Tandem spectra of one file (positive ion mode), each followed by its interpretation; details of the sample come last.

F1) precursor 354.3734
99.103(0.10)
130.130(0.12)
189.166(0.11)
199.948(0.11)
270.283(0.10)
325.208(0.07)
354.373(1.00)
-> Tentative composition C23H48NO+. This scan alone may not settle the call. RT 552 s.

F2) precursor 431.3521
137.061(0.14) <C8H9O2+>
149.059(0.06) <C9H9O2+>
151.076(0.50) <C9H11O2+>
152.079(0.08)
161.061(0.09)
165.056(0.20)
165.092(0.36) <C10H13O2+>
167.070(1.00) <C9H11O3+>
168.073(0.19)
173.098(0.07)
177.090(0.12) <C11H13O2+>
179.072(0.19)
179.107(0.10) <C11H15O2+>
189.093(0.14)
191.104(0.08)
193.087(0.26) <C11H13O3+>
203.105(0.12) <C13H15O2+>
205.123(0.06) <C13H17O2+>
207.101(0.17) <C12H15O3+>
217.123(0.08) <C14H17O2+>
221.123(0.06)
431.357(0.12)
-> Tentative composition C28H47O3+. This scan alone may not settle the call. RT 555 s.

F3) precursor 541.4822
95.087(0.25)
97.102(0.59) <C7H13+>
107.086(0.33) <C8H11+>
109.101(0.53) <C8H13+>
111.116(0.16) <C8H15+>
121.100(0.17) <C9H13+>
123.117(0.25) <C9H15+>
125.096(0.91) <C8H13O+>
133.104(0.14)
135.084(0.14)
135.116(0.12) <C10H15+>
143.108(0.32) <C8H15O2+>
155.106(0.15) <C9H15O2+>
171.102(1.00) <C9H15O3+>
172.105(0.18)
189.114(0.69) <C9H17O4+>
235.205(0.13) <C16H27O+>
469.443(0.39) <C33H57O+ loss of H8O4>
487.455(0.62)
488.458(0.29)
505.460(0.44) <C33H61O3+ loss of 2 H2O>
506.464(0.23)
-> C33H65O5+; most likely C33H64O5 as [M+H]+. No structure assigned. RT 549 s.
Possible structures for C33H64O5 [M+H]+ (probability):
O=C(O)CCCCCCCC(=O)OCCCCCCCCCCCCCCCCCCCCCCCCO (in silico) 10%
something else 90%

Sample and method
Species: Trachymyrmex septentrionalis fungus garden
Mass spectrometer: maXis
Study design: Fungus garden extracts from Trachymyrmex septentrionalis ant colonies were profiled by LC-MS/MS to test an ion identity networking workflow. The design is observational across colonies, with methanol blanks and a standard mix.
Run details: method: reverse phase C18, ESI positive, maXis Q-TOF; material: fungus garden; latitude and longitude as deposited: 35.88 N, 78.76 W; extract: dichloromethane-methanol 2:1
Study: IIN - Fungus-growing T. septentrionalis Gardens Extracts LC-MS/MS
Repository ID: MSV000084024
